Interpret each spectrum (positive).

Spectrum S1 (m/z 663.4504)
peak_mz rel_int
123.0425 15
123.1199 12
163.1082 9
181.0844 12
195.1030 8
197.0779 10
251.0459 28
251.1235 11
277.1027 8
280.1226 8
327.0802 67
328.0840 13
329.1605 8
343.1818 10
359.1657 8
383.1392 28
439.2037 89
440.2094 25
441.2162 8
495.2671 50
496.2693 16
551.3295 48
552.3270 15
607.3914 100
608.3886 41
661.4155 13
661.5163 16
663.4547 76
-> Ion formula C42H64O4P+; adduct and structure open. This scan alone may not settle the call. Confidence 0.94. Retention 507 s.
Annotated peaks: m/z 663.4547 precursor | m/z 607.3914 C38H56O4P+ (C4H8 lost) | m/z 551.3295 C34H48O4P+ | m/z 495.2671 C30H40O4P+ | m/z 439.2037 C26H32O4P+ | m/z 383.1392 C22H24O4P+ | m/z 277.1027 C22H13+ | m/z 251.0459 C12H12O4P+

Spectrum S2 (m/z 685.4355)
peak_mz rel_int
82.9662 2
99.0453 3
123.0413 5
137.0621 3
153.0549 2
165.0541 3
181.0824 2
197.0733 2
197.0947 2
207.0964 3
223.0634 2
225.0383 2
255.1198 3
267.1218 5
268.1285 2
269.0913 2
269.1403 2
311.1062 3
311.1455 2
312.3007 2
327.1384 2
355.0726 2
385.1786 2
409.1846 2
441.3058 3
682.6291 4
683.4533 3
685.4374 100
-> Ion formula C42H63NaO4P+; adduct and structure open. This ion alone may not settle the call. Retention 509 s.

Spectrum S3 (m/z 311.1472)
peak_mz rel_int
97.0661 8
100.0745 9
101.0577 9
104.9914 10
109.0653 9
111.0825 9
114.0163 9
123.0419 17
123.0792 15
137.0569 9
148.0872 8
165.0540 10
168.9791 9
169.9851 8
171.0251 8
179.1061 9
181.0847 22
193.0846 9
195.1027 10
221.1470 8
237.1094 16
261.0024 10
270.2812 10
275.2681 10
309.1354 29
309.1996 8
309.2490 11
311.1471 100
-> Best ion formula, uncertain: C14H24NaO6+. This scan alone may not settle the call. Retention 510 s.

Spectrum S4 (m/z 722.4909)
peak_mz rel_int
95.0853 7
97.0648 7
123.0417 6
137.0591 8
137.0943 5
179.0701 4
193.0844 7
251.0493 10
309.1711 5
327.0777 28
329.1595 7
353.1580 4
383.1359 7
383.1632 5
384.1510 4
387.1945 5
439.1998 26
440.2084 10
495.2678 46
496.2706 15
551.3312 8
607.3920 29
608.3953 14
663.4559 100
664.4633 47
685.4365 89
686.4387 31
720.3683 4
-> Best ion formula, uncertain: C44H69NO5P+. Confidence 0.58. Retention 512 s.
Annotated peaks: m/z 664.4633 C42H65O4P+• | m/z 663.4559 C42H64O4P+ (C2H5NO lost) | m/z 607.3920 C38H56O4P+ | m/z 551.3312 C34H48O4P+ | m/z 495.2678 C30H40O4P+ | m/z 327.0777 C18H16O4P+ | m/z 137.0591 C8H9O2+ | m/z 97.0648 C6H9O+ | m/z 95.0853 C7H11+

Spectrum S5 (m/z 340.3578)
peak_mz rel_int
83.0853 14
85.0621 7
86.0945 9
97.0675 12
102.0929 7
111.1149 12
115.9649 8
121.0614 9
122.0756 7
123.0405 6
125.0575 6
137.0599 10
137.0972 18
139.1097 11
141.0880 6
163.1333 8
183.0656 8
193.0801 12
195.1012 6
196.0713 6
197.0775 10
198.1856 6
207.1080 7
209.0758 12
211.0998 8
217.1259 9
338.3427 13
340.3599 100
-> Best ion formula, uncertain: C22H46NO+. Retention 515 s.

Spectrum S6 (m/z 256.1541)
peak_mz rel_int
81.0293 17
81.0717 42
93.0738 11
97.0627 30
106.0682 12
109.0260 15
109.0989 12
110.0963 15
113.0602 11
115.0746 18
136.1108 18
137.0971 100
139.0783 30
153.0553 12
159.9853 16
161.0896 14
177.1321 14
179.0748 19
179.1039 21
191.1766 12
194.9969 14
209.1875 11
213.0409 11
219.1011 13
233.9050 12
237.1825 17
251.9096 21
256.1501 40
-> Best ion formula, uncertain: C13H22NO4+. Some main peaks are unassigned, so the spectrum may be mixed. Retention 516 s.

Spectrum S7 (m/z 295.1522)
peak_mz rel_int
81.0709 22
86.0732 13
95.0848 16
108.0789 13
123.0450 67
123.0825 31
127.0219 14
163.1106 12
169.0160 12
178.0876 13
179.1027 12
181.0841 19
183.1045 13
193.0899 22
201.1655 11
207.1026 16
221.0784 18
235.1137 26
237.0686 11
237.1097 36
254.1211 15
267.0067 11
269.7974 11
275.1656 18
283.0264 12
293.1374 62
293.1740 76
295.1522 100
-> Best ion formula, uncertain: C12H19N6O3+. This spectrum alone may not be enough to confirm it. Retention 517 s.

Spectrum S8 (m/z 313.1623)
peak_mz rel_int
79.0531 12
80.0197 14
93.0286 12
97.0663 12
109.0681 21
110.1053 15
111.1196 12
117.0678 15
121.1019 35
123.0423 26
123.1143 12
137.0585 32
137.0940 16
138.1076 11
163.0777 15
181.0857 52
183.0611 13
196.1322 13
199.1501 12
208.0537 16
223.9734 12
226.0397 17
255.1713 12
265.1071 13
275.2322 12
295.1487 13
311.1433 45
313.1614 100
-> Best ion formula, uncertain: C14H26NaO6+. This spectrum alone may not be enough to confirm it. Retention 520 s.

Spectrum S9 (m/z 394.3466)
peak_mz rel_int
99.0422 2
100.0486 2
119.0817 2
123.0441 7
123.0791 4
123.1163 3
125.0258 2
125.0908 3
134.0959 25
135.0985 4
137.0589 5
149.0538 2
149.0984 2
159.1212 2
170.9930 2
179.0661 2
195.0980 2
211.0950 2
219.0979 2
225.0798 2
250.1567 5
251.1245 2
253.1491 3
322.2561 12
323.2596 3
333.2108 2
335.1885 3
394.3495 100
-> [M+H]+ of C28H43N; a weak lead is DODPA, CC(C)(C)CC(C)(C)c1ccc(Nc2ccc(C(C)(C)CC(C)(C)C)cc2)cc1 or something close to it. Retention 524 s.

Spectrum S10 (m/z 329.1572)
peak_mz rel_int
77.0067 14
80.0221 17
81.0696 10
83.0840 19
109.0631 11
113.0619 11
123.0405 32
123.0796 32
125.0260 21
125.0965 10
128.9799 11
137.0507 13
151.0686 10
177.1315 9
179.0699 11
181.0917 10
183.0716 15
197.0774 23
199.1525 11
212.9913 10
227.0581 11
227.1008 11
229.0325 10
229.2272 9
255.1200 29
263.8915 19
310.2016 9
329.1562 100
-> Best ion formula, uncertain: C14H26NaO7+. This ion alone may not settle the call. Retention 524 s.

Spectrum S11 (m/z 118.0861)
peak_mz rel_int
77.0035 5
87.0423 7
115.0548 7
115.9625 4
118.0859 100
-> Best ion formula, uncertain: C5H12NO2+. Retention 532 s.

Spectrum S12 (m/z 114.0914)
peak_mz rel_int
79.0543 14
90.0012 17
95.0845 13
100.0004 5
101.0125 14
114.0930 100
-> Ion formula C6H12NO+; adduct and structure open. Retention 535 s.

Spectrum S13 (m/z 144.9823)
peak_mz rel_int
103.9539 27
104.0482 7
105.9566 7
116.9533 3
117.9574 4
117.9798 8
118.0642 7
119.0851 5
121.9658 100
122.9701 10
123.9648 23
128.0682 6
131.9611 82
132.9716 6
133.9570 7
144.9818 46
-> Likely inorganic or metal-containing ion. Confidence 0.80. Retention 536 s.

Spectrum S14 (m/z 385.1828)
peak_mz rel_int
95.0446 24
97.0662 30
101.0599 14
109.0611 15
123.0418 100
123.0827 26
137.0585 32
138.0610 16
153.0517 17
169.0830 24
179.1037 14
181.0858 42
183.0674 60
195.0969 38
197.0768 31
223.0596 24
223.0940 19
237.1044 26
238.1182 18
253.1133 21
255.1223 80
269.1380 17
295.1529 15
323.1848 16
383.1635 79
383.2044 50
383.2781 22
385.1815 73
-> Not annotated. Retention 540 s.

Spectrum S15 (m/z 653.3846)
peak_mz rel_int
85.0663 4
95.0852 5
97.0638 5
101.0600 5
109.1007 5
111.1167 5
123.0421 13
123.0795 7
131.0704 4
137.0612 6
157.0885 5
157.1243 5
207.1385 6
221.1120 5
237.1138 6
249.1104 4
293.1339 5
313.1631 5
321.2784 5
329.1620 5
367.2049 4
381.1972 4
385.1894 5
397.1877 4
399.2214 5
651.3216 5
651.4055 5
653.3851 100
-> By mass alone: 111.1167 C8H15+, 109.1007 C8H13+, 95.0852 C7H11+. Retention 542 s.

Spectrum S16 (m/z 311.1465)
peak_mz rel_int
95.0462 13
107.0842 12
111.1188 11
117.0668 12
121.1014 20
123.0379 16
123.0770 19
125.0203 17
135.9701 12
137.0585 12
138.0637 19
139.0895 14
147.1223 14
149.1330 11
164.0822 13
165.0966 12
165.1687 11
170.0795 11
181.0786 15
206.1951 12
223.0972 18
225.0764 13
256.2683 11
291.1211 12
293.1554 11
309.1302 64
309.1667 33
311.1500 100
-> By mass alone: 149.1330 C11H17+, 121.1014 C9H13+. Retention 545 s.

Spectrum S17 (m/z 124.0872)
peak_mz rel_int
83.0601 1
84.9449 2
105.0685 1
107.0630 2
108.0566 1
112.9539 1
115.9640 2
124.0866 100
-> Ion formula C6H10N3+; adduct and structure open. This scan alone may not settle the call. Retention 549 s.

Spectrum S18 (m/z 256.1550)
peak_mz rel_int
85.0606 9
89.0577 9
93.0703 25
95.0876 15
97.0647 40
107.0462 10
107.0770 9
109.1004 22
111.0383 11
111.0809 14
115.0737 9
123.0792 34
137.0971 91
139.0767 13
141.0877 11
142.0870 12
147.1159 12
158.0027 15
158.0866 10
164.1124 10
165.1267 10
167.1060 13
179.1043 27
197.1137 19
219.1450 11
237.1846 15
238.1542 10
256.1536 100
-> Best ion formula, uncertain: C13H22NO4+. Retention 549 s.

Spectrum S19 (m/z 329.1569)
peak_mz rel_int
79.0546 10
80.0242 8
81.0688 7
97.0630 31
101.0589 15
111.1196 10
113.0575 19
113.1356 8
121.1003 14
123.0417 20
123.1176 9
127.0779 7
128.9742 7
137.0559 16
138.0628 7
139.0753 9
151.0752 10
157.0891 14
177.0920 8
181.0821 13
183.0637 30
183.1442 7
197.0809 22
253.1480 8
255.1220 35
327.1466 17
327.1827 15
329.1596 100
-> Best ion formula, uncertain: C14H26NaO7+. This ion alone may not settle the call. Retention 555 s.

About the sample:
Instrument: maXis
Run type: blank
Method: maXis
Dataset: UCSF E lenta cultures of 30 isolates
MassIVE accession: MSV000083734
